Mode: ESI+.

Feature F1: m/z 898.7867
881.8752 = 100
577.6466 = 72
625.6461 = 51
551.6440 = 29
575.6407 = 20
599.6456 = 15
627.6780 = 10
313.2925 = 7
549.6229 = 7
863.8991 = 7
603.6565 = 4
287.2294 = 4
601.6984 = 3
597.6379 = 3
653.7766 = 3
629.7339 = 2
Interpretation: Tentative composition C57H104NO6+. Retention time: 70.5 min.

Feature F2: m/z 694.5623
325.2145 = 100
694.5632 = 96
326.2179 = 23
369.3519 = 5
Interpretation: Tentatively the lipid CE 20:5 (C47H74O2, [M+Na]+). What was isolated is the M+1 isotope of that ion. Confidence 0.56. Retention time: 71.7 min.

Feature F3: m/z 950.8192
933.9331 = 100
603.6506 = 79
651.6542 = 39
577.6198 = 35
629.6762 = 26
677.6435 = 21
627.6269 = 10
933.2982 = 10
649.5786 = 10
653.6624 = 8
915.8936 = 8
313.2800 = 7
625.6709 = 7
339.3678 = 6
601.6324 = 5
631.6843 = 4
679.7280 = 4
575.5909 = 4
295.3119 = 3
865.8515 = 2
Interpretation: Ion formula C61H108NO6+; adduct and structure open. Retention time: 70.9 min.

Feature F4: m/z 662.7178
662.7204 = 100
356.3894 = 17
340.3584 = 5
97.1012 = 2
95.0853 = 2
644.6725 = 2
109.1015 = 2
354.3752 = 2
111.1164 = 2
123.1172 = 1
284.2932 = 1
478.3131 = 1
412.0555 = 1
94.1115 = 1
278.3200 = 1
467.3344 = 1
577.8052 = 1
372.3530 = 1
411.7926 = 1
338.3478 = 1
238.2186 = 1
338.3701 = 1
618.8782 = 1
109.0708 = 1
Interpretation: Candidate ion formulas, none certain: C45H92NO+ 0.69. Assuming C45H92NO+: fragments: 356.3894 C23H50NO+, 354.3752 C23H48NO+, 340.3584 C22H46NO+, 123.1172 C9H15+, 111.1164 C8H15+, 109.1015 C8H13+, 97.1012 C7H13+, 95.0853 C7H11+. Retention time: 71.3 min.

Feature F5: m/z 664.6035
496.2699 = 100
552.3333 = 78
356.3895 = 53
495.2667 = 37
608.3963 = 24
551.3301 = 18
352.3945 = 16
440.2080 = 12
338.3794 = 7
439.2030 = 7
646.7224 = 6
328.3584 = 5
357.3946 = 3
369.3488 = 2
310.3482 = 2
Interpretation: Tentative composition C45H78NO2+. A better scan would help confirm this. Retention time: 72.1 min.

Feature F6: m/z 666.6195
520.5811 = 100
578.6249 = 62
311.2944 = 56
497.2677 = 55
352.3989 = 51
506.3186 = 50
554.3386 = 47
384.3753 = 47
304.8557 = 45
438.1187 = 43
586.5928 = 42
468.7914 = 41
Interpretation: Tentative composition C45H80NO2+. A better scan would help confirm this. Retention time: 72.6 min.

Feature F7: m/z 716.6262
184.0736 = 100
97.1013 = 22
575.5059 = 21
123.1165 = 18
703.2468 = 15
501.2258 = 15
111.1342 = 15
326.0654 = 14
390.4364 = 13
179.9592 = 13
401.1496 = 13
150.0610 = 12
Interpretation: Small ions: 123.1165 C9H15+, 97.1013 C7H13+. Retention time: 71.9 min.

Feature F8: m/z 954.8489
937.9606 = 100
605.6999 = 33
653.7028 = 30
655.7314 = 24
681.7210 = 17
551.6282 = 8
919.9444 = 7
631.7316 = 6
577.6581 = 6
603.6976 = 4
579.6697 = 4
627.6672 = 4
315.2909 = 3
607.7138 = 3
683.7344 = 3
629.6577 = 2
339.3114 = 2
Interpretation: Tentative composition C61H112NO6+. Retention time: 71.9 min.

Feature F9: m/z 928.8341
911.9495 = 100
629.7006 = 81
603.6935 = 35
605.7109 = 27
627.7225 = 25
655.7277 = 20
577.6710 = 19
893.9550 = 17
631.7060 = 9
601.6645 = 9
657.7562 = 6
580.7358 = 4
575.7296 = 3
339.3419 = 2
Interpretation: Tentative composition C59H110NO6+. Retention time: 71.7 min.

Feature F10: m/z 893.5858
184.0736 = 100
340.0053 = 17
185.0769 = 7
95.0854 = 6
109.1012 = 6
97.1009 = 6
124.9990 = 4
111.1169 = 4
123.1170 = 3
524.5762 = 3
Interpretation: Small ions: 109.1012 C8H13+, 97.1009 C7H13+, 95.0854 C7H11+. Retention time: 70.8 min.

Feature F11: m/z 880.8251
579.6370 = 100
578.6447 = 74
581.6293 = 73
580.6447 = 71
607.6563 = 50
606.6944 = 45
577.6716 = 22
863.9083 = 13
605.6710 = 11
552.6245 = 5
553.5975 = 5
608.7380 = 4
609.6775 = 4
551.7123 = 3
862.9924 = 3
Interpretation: Tentative composition C55H108NO6+. What was isolated is the M+2 isotope of that ion. Retention time: 72.1 min.

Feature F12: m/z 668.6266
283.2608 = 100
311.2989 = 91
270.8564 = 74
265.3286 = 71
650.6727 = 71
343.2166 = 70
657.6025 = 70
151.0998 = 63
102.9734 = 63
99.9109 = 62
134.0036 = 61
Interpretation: Tentative composition C45H80NO2+. What was isolated is the M+2 isotope of that ion. Retention time: 72.8 min.

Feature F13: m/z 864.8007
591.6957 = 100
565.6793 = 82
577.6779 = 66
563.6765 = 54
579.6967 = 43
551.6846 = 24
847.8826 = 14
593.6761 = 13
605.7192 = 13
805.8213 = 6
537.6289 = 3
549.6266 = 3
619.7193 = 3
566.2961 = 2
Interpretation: Tentative composition C54H106NO6+. A better scan would help confirm this. Retention time: 71.8 min.

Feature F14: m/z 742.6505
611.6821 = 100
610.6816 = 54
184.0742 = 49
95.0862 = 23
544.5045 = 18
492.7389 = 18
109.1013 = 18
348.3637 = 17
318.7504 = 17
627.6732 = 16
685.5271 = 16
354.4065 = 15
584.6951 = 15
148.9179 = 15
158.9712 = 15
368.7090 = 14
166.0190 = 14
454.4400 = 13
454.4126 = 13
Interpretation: Small ions: 109.1013 C8H13+, 95.0862 C7H11+. Retention time: 72.5 min.

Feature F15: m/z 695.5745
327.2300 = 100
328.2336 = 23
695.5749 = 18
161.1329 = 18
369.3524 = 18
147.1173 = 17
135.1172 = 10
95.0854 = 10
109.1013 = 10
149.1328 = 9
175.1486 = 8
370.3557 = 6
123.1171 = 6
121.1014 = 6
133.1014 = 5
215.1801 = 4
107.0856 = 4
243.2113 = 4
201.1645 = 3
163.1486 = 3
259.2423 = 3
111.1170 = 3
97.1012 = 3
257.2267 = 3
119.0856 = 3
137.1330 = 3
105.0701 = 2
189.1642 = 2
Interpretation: Probably CE 20:4, C47H76O2, as [M+Na]+. Confidence 0.76. Retention time: 72.3 min.
Annotated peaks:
- 695.5749 C47H76NaO2+ (precursor)
- 369.3524 C27H45+
- 327.2300 C20H32NaO2+
- 215.1801 C16H23+
- 175.1486 C13H19+
- 161.1329 C12H17+
- 149.1328 C11H17+
- 147.1173 C11H15+
- 135.1172 C10H15+
- 133.1014 C10H13+
- 123.1171 C9H15+
- 121.1014 C9H13+
- 109.1013 C8H13+
- 95.0854 C7H11+

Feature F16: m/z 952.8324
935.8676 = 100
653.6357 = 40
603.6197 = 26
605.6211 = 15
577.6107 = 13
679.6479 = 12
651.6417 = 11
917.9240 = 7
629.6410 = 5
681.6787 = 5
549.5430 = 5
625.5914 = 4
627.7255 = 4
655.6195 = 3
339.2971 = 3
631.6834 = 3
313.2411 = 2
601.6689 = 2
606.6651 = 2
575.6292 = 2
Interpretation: Tentative composition C61H110NO6+. A better scan would help confirm this. Retention time: 71.3 min.

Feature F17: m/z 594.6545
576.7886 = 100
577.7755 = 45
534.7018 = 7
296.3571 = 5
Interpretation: Tentative composition C40H84NO+. Retention time: 72.0 min.

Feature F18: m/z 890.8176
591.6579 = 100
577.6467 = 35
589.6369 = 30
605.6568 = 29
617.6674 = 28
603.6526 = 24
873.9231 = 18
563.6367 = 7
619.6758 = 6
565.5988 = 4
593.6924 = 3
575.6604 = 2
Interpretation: Tentative composition C56H108NO6+. A better scan would help confirm this. Retention time: 71.8 min.

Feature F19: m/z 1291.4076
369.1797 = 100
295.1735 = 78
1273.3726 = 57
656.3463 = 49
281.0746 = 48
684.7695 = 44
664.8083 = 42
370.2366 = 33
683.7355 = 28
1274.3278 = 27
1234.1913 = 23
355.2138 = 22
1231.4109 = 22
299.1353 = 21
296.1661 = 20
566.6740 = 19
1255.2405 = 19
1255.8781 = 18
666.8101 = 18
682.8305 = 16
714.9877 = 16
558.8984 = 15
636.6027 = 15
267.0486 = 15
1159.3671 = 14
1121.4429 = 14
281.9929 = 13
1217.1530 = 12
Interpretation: Likely siloxane background ion. A better scan would help confirm this. Confidence 0.93. Retention time: 70.5 min.

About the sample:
Species: Homo sapiens
Mass spectrometer: LTQ Orbitrap Velos
Study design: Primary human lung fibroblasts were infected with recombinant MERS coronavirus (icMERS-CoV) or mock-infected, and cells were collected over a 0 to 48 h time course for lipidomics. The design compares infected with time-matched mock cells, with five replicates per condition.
Treatment: mock infection (no virus)
Material: primary lung fibroblasts
Method: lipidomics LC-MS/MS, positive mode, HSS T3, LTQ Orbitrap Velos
Time: 24 h
Dataset: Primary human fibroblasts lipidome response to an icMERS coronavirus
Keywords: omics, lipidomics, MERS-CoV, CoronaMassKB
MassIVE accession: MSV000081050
